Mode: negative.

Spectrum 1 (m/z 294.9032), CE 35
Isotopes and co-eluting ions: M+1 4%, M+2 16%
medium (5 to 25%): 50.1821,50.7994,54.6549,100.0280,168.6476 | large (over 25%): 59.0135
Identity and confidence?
Reads as salt cluster ion (C4H6O8ClK2-). This scan alone may not settle the call. Estimated probability 0.95. Elutes at 919 s.

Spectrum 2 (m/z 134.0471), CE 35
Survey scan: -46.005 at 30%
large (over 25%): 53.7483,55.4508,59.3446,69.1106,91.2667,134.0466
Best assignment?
Ion formula probably C5H4N5-. This scan alone may not settle the call. Much of the strong signal is not assigned to this ion. Elutes at 924 s.

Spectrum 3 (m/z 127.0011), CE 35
medium (5 to 25%): 64.9735,73.0210,75.9745 | large (over 25%): 59.0135 [C2H3O2- (CHNaO2 lost)]
Best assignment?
C3H4NaO4-; most likely C3H6O4 as [M+Na-2H]-. No structure assigned. This ion alone may not settle the call. Estimated probability 0.75. Elutes at 918 s.

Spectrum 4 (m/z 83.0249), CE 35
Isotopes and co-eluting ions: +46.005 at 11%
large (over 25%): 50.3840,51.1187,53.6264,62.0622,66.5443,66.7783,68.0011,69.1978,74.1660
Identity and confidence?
Ion formula probably C3H3N2O-. This scan alone may not settle the call. Much of the strong signal is not assigned to this ion. Elutes at 920 s.

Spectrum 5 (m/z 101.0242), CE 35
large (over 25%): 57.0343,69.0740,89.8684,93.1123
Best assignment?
Composition C4H5O3-; not identified further. This scan alone may not settle the call. Much of the strong signal is not assigned to this ion. Elutes at 923 s.

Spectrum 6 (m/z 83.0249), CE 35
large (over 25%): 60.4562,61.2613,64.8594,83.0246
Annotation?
Ion formula probably C3H3N2O-. This scan alone may not settle the call. Much of the strong signal is not assigned to this ion. Elutes at 915 s.

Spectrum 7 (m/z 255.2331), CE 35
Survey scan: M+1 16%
medium (5 to 25%): 156.9902 | large (over 25%): 59.0135 [C2H3O2-],255.2326 [C16H31O2- precursor]
What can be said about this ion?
C16H31O2-; most likely C16H32O2 as [M-H]-. No structure assigned. Estimated probability 0.94. Elutes at 919 s.
Chance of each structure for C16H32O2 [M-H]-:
0.30 Palmitic acid, CCCCCCCCCCCCCCCC(=O)O
0.07 Tetradecyl acetate, CCCCCCCCCCCCCCOC(C)=O
0.63 other

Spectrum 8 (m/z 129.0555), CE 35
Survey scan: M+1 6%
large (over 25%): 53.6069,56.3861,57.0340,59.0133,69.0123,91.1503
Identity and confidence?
Ion formula probably C6H9O3-. Much of the strong signal is not assigned to this ion. Elutes at 924 s.

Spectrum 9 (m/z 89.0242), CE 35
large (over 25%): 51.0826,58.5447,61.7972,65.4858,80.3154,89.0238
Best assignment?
Composition C3H5O3-; not identified further. May be an in-source fragment. Much of the strong signal is not assigned to this ion. Elutes at 922 s.

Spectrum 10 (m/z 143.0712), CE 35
large (over 25%): 59.0135 [C2H3O2- (C5H8O lost)]
Best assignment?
C7H11O3-; most likely C7H12O3 as [M-H]-. No structure assigned. Estimated probability 0.70. The spectrum may be mixed. Elutes at 914 s.

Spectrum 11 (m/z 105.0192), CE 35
large (over 25%): 59.0135 [C2H3O2- (CH2O2 lost)]
Which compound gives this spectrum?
Ion formula probably C3H5O4-. Estimated probability 0.85. Elutes at 920 s.

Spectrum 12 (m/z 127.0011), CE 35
medium (5 to 25%): 50.5333,53.4656,67.3406,78.8382,85.8708 | large (over 25%): 59.0135 [C2H3O2- (CHNaO2 lost)]
Best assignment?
Ion formula probably C3H4NaO4-. This ion alone may not settle the call. Estimated probability 0.72. Elutes at 913 s.

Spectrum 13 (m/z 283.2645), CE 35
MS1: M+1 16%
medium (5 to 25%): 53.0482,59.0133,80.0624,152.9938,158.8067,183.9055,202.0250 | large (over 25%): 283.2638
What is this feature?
Ion formula probably C18H35O2-. Elutes at 917 s.

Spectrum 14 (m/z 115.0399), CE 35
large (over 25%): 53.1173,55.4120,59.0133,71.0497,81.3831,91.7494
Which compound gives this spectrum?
C5H7O3-; most likely C5H8O3 as [M-H]-. No structure assigned. Much of the strong signal is not assigned to this ion. The spectrum may be mixed. Elutes at 915 s.

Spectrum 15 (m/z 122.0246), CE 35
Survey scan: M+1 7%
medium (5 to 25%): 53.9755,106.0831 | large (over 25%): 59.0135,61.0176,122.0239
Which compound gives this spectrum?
Ion formula probably C6H4NO2-. This scan alone may not settle the call. Elutes at 917 s.

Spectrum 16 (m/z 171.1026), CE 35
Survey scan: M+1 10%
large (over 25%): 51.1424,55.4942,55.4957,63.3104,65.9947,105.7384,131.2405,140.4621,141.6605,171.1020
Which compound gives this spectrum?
Ion formula probably C9H15O3-. This scan alone may not settle the call. Much of the strong signal is not assigned to this ion. Elutes at 919 s.

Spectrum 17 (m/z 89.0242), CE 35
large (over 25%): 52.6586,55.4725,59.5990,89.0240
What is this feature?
Composition C3H5O3-; not identified further. May be an in-source fragment. Much of the strong signal is not assigned to this ion. Elutes at 912 s.

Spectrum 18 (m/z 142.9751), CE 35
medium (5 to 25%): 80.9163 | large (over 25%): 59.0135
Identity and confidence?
Ion formula probably C2H4ClO5-. This ion alone may not settle the call. Estimated probability 0.74. The spectrum may be mixed. Elutes at 922 s.

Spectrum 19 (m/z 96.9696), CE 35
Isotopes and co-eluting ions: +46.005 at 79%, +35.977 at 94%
medium (5 to 25%): 50.9016,77.9754 | large (over 25%): 60.9928 [CHO3- (HCl lost)],78.9587 [CClO2- (H2O lost)]
Which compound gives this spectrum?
CH2ClO3-; most likely CH3ClO3 as [M-H]-. No structure assigned. This scan alone may not settle the call. Estimated probability 0.78. Elutes at 921 s.
Chance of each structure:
0.28 chloromethanetriol, OC(O)(O)Cl as [M-H]-
0.08 Carbonic acid, O=C(O)O as [M+Cl]-
0.64 other

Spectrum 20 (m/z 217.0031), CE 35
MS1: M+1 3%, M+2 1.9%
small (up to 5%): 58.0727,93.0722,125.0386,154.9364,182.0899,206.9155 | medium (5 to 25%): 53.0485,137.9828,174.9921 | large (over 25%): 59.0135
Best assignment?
Mass differences fit C2H2O to 174.9921. Ranked ion formulas (unconfirmed): C4H11O6P2- (score 0.11, explains 45%). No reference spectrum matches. Elutes at 921 s.

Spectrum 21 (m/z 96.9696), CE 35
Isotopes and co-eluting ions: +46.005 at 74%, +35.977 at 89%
medium (5 to 25%): 51.4840,52.9660,57.5247 | large (over 25%): 60.9928 [CHO3- (HCl lost)],78.9587 [CClO2- (H2O lost)]
Annotation?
CH2ClO3-; most likely CH3ClO3 as [M-H]-. No structure assigned. This scan alone may not settle the call. Estimated probability 0.81. Elutes at 911 s.
Chance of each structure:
0.28 chloromethanetriol, OC(O)(O)Cl as [M-H]-
0.05 Carbonic acid, O=C(O)O as [M+Cl]-
0.67 other

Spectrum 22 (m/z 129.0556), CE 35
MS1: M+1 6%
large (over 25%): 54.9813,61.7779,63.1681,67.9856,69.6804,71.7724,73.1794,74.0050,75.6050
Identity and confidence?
Composition C6H9O3-; not identified further. This scan alone may not settle the call. Much of the strong signal is not assigned to this ion. Elutes at 919 s.

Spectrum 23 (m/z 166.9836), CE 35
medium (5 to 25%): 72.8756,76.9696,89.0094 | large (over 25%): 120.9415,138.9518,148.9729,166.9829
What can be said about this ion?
Reads as inorganic or metal-containing ion. Estimated probability 0.80. Elutes at 922 s.

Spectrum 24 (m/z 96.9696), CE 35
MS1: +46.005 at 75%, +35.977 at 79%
medium (5 to 25%): 52.3753,64.1314,68.3841,75.1664,76.6787,79.6246,81.6311,91.4013 | large (over 25%): 60.9928 [CHO3- (HCl lost)],78.9587 [CClO2- (H2O lost)]
What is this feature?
CH2ClO3-; most likely CH3ClO3 as [M-H]-. No structure assigned. This scan alone may not settle the call. Estimated probability 0.78. Elutes at 916 s.
Chance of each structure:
0.28 chloromethanetriol, OC(O)(O)Cl as [M-H]-
0.08 Carbonic acid, O=C(O)O as [M+Cl]-
0.64 other

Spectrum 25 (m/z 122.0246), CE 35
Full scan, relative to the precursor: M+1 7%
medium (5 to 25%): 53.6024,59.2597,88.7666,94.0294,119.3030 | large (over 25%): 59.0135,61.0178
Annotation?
C6H4NO2-; most likely C6H5NO2 as [M-H]-. No structure assigned. Elutes at 922 s.

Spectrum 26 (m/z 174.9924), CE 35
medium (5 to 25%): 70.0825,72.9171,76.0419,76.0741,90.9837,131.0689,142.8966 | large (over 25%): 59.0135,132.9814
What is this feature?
Mass differences fit C2H2O to 132.9814. Formula: undetermined. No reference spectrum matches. Elutes at 915 s.

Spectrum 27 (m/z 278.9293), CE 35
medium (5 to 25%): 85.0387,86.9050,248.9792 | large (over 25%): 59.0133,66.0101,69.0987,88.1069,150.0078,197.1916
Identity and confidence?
Reads as salt cluster ion (C4H6O8ClNaK-). This scan alone may not settle the call. Estimated probability 0.95. Elutes at 910 s.

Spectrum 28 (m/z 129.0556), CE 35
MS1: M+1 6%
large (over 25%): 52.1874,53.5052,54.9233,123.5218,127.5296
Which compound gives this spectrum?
Composition C6H9O3-; not identified further. This scan alone may not settle the call. Much of the strong signal is not assigned to this ion. Elutes at 913 s.

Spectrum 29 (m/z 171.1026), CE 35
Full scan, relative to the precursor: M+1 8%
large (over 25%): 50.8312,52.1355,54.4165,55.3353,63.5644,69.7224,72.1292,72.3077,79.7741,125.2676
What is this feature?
Ion formula probably C9H15O3-. This scan alone may not settle the call. Much of the strong signal is not assigned to this ion. Elutes at 923 s.

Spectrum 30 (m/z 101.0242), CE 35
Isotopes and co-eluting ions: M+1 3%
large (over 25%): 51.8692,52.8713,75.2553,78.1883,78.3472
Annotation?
Ion formula probably C4H5O3-. This scan alone may not settle the call. Much of the strong signal is not assigned to this ion. Elutes at 912 s.

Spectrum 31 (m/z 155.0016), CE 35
large (over 25%): 59.0135 [C2H3O2- (CH4O3S lost)]
Annotation?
Ion formula probably C3H7O5S-. This spectrum alone may not be enough to confirm it. Estimated probability 0.78. Elutes at 922 s.
Chance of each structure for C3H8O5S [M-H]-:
0.45 LLQ, O=S(=O)(O)CC(O)CO
0.03 2,2-dihydroxypropane-1-sulfonic acid, CC(O)(O)CS(=O)(=O)O
0.52 other

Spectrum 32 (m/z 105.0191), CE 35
large (over 25%): 59.0135 [C2H3O2- (CH2O2 lost)]
Best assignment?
Composition C3H5O4-; not identified further. This scan alone may not settle the call. Estimated probability 0.98. Elutes at 915 s.

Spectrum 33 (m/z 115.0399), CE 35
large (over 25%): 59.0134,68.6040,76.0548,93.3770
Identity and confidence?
Composition C5H7O3-; not identified further. This scan alone may not settle the call. Much of the strong signal is not assigned to this ion. The spectrum may be mixed. Elutes at 920 s.

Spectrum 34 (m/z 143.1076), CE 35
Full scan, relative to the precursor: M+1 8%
medium (5 to 25%): 80.9163 | large (over 25%): 59.0135 [C2H3O2- (C6H12 lost)],143.1073 [C8H15O2- precursor]
Identity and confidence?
C8H15O2-; most likely C8H16O2 as [M-H]-. No structure assigned. Estimated probability 0.85. Elutes at 918 s.
Chance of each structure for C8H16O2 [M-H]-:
0.27 octanoate, CCCCCCCC(=O)O
0.06 Hexyl acetate, CCCCCCOC(C)=O
0.67 other

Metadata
Source: Vibrio cholerae
MS platform: Thermo Fusion Orbitrap
Strain: N16961 background
Material: bacterial cells
Method: hilic neg
Run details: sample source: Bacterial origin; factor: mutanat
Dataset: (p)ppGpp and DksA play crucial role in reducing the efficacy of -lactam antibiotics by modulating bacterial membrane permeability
